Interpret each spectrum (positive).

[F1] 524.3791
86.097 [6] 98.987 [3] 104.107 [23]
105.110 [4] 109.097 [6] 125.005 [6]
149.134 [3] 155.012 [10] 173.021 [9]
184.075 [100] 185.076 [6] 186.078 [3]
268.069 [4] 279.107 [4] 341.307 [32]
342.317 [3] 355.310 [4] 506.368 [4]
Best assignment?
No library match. No confident formula. By mass alone: 104.107 C5H14NO+, 86.097 C5H12N+. Commonly read as 104.107 (choline), though other structures fit. Observed at 512 s.

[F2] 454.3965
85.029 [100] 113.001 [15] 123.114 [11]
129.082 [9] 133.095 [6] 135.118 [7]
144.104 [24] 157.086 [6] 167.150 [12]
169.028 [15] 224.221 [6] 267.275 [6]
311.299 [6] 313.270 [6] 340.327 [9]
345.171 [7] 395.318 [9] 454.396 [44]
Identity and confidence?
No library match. No confident formula. By mass alone: 135.118 C10H15+. Observed at 542 s.

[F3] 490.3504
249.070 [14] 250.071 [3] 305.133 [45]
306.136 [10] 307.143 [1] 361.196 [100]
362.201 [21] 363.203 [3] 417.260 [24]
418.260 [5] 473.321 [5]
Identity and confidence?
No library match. Ranked ion formulas (unconfirmed): C24H48N3O7+ (84% of fragment height). Observed at 569 s.

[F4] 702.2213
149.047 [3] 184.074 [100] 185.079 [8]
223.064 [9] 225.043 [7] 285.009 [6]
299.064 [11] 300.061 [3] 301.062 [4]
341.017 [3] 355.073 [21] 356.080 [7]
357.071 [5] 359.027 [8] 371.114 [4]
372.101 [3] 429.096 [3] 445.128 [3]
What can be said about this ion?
Reads as siloxane background ion. Confidence 0.95. Observed at 586 s.

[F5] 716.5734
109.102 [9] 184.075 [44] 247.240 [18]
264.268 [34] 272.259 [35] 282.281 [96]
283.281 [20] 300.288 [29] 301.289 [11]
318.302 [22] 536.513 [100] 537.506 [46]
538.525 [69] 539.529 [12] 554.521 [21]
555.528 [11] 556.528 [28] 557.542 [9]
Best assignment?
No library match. Ranked ion formulas (unconfirmed): C40H78NO9+ (96% of fragment height). Mass differences fit C6H10O5 to 554.521, C6H12O6 to 536.513. By mass alone: 109.102 C8H13+. Observed at 603 s.

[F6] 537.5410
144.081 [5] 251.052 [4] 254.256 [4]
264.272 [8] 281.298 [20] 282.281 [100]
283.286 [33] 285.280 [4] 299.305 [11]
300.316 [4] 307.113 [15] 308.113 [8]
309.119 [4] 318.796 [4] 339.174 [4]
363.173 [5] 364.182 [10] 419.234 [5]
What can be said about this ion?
[M+H]+ of C34H68N2O2; a weak lead is N-[2-(hexadecanoylamino)ethyl]hexadecanamide, CCCCCCCCCCCCCCCC(=O)NCCNC(=O)CCCCCCCCCCCCCCC or something close to it. Confidence 0.64. Observed at 610 s.
Chance of each structure for C34H68N2O2 [M+H]+: N-[2-(hexadecanoylamino)ethyl]hexadecanamide, CCCCCCCCCCCCCCCC(=O)NCCNC(=O)CCCCCCCCCCCCCCC: 0.64; not listed: 0.36
Peak assignments: 281.298 C18H37N2+; 282.281 C18H36NO+; 299.305 C18H39N2O+

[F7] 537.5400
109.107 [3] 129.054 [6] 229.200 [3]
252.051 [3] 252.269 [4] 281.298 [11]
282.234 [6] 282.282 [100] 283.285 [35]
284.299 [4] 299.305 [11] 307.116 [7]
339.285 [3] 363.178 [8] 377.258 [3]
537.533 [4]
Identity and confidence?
[M+H]+ of C34H68N2O2; a weak lead is N-[2-(hexadecanoylamino)ethyl]hexadecanamide, CCCCCCCCCCCCCCCC(=O)NCCNC(=O)CCCCCCCCCCCCCCC or something close to it. Class: Fatty Acyls. Confidence 0.65. Observed at 611 s.
Chance of each structure for C34H68N2O2 [M+H]+: N-[2-(hexadecanoylamino)ethyl]hexadecanamide, CCCCCCCCCCCCCCCC(=O)NCCNC(=O)CCCCCCCCCCCCCCC: 0.65; not listed: 0.35
Peak assignments: 252.269 C17H34N+; 281.298 C18H37N2+; 282.282 C18H36NO+; 299.305 C18H39N2O+; 537.533 C34H69N2O2+ (precursor)

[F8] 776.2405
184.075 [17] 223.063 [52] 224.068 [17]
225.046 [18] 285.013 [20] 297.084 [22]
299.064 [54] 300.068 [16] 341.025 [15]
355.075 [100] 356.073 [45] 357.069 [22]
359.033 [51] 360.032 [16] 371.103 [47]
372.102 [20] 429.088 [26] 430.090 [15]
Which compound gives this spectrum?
Reads as siloxane background ion. Confidence 0.95. Observed at 613 s.

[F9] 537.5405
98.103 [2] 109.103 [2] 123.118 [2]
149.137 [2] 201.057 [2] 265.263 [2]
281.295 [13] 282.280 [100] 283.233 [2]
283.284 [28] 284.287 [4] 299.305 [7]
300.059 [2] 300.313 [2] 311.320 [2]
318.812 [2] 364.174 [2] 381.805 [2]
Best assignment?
[M+H]+ of C34H68N2O2; a weak lead is N-[2-(hexadecanoylamino)ethyl]hexadecanamide, CCCCCCCCCCCCCCCC(=O)NCCNC(=O)CCCCCCCCCCCCCCC or something close to it. Class: Fatty Acyls. Confidence 0.67. Observed at 613 s.
Chance of each structure for C34H68N2O2 [M+H]+: N-[2-(hexadecanoylamino)ethyl]hexadecanamide, CCCCCCCCCCCCCCCC(=O)NCCNC(=O)CCCCCCCCCCCCCCC: 0.67; not listed: 0.33
Peak assignments: 281.295 C18H37N2+; 282.280 C18H36NO+; 299.305 C18H39N2O+

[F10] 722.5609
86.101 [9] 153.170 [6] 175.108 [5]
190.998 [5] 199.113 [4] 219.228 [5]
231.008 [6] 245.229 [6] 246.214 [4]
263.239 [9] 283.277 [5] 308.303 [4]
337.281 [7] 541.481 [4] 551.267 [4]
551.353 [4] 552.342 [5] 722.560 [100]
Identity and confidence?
Best ion formula, uncertain: C40H77NNaO8+. This ion alone may not settle the call. Observed at 635 s.

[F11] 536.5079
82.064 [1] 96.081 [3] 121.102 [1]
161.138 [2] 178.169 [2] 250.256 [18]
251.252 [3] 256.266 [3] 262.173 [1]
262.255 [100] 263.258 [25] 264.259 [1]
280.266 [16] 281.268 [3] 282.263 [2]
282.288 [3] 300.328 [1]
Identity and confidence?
A weak lead: Cer 34:2;O2, C34H65NO3, [M+H]+. Confidence 0.54. Observed at 660 s.
Peak assignments: 262.255 C18H32N+; 280.266 C18H34NO+

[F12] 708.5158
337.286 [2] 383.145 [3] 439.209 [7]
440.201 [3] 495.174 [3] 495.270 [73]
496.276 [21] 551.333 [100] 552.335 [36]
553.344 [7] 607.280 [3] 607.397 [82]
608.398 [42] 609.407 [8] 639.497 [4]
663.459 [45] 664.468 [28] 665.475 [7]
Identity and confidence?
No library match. Ranked ion formulas (unconfirmed): C37H75NO9P+ (93% of fragment height). Mass differences fit C2H7N to 663.459. Observed at 702 s.

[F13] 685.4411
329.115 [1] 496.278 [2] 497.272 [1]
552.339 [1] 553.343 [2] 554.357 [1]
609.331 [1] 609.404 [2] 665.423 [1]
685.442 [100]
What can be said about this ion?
Tentatively Tris(2,4-di-tert-butylphenyl)phosphate, CC(C)(C)c1ccc(OP(=O)(Oc2ccc(C(C)(C)C)cc2C(C)(C)C)Oc2ccc(C(C)(C)C)cc2C(C)(C)C)c(C(C)(C)C)c1 (C42H63O4P, [M+Na]+). This ion alone may not settle the call. Confidence 0.62. Observed at 704 s.

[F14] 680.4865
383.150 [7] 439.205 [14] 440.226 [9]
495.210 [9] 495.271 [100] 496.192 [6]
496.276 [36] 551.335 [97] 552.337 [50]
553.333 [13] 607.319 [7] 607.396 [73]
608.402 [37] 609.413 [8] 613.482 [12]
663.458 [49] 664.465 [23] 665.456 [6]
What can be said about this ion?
Best ion formula, uncertain: C42H67NO4P+. A better scan would help confirm this. Confidence 0.52. Observed at 704 s.
Chance of each structure for C42H63O4P [M+NH4]+: Tris(2,4-di-tert-butylphenyl)phosphate, CC(C)(C)c1ccc(OP(=O)(Oc2ccc(C(C)(C)C)cc2C(C)(C)C)Oc2ccc(C(C)(C)C)cc2C(C)(C)C)c(C(C)(C)C)c1: 0.36; not listed: 0.64
Peak assignments: 439.205 C26H32O4P+; 495.271 C30H40O4P+; 607.396 C38H56O4P+; 609.413 C38H58O4P+; 663.458 C42H64O4P+

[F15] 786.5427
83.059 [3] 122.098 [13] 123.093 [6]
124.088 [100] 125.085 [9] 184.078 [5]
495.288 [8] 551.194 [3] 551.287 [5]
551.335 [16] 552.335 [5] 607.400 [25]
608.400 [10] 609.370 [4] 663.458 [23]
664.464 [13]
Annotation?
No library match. No confident formula. By mass alone: 123.093 C7H11N2+, 122.098 C8H12N+. Observed at 704 s.

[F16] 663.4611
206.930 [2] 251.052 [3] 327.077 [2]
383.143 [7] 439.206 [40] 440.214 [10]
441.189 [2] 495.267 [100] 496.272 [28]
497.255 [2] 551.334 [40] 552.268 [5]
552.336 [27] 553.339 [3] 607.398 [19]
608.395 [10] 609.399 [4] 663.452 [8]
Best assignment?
Likely Tris(2,4-di-tert-butylphenyl)phosphate, CC(C)(C)c1ccc(OP(=O)(Oc2ccc(C(C)(C)C)cc2C(C)(C)C)Oc2ccc(C(C)(C)C)cc2C(C)(C)C)c(C(C)(C)C)c1 (C42H63O4P, [M+H]+). Class: Organic phosphoric acids and derivatives. Confidence 0.83. Observed at 705 s.
Chance of each structure for C42H63O4P [M+H]+: Tris(2,4-di-tert-butylphenyl)phosphate, CC(C)(C)c1ccc(OP(=O)(Oc2ccc(C(C)(C)C)cc2C(C)(C)C)Oc2ccc(C(C)(C)C)cc2C(C)(C)C)c(C(C)(C)C)c1: 0.83; not listed: 0.17
Peak assignments: 383.143 C22H24O4P+; 439.206 C26H32O4P+; 495.267 C30H40O4P+; 551.334 C34H48O4P+; 663.452 C42H64O4P+ (precursor)

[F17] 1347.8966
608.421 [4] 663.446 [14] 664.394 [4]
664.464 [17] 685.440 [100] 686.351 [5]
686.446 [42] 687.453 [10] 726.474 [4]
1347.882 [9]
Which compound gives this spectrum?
Best ion formula, uncertain: C84H126NaO8P2+. This ion alone may not settle the call. Some main peaks are unassigned, so the spectrum may be mixed. Observed at 705 s.

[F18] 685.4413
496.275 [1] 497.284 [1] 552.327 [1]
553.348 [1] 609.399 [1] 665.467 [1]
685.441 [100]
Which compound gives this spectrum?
Likely Tris(2,4-di-tert-butylphenyl)phosphate, CC(C)(C)c1ccc(OP(=O)(Oc2ccc(C(C)(C)C)cc2C(C)(C)C)Oc2ccc(C(C)(C)C)cc2C(C)(C)C)c(C(C)(C)C)c1 (C42H63O4P, [M+Na]+). This ion alone may not settle the call. Confidence 0.70. Observed at 706 s.
Peak assignments: 609.399 C36H59NaO4P+; 685.441 C42H63NaO4P+ (precursor)

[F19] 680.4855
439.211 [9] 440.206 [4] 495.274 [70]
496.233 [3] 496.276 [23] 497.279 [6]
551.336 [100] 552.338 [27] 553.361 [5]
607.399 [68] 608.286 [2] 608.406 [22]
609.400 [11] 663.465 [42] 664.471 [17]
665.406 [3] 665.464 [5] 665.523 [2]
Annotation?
Best ion formula, uncertain: C42H67NO4P+. A better scan would help confirm this. Some main peaks are unassigned, so the spectrum may be mixed. Observed at 707 s.

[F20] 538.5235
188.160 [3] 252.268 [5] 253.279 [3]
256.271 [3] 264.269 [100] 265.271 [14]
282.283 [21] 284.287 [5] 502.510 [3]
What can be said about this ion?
Likely the lipid Cer 34:1;O2 (C34H67NO3, [M+H]+). A better scan would help confirm this. Confidence 0.73. Observed at 719 s.
Peak assignments: 252.268 C17H34N+; 264.269 C18H34N+

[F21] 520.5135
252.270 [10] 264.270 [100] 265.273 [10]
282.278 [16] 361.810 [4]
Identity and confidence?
Likely the lipid Cer 34:1;O2 (C34H67NO3, [M+H-H2O]+). Confidence 0.72. Observed at 723 s.
Peak assignments: 252.270 C17H34N+; 264.270 C18H34N+; 282.278 C18H36NO+

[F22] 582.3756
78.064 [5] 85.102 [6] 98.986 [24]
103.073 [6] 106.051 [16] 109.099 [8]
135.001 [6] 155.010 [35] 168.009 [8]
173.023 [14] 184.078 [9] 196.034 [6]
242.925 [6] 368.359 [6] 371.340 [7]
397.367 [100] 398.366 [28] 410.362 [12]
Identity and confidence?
A weak lead: LPS 22:0, C28H56NO9P, [M+H]+. Confidence 0.65. Observed at 793 s.
Peak assignments: 85.102 C6H13+; 98.986 H4O4P+; 106.051 C3H8NO3+; 109.099 C8H13+; 155.010 C3H8O5P+; 184.078 C12H10NO+; 397.367 C25H49O3+; 398.366 C24H48NO3+; 410.362 C25H48NO3+

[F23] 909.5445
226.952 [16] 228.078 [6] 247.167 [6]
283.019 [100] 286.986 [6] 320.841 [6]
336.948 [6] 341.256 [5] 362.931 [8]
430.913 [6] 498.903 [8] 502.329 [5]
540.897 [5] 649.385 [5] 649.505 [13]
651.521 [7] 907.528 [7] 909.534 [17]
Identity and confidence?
Likely formula C47H83O13P ([M+Na]+, ion C47H83NaO13P+). Confidence 0.73. Observed at 793 s.

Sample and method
Species: Mus musculus
MS platform: maXis
Sample metadata: method: C18 reverse phase, ESI positive, maXis Impact HD; treatment: vehicle gavage; material: stomach; background: antibiotic treated (ampicillin, vancomycin, neomycin, metronidazole); extract: methanol-water (7:3); health: healthy
Project: Antibiotic Mice All Tissue
Accession: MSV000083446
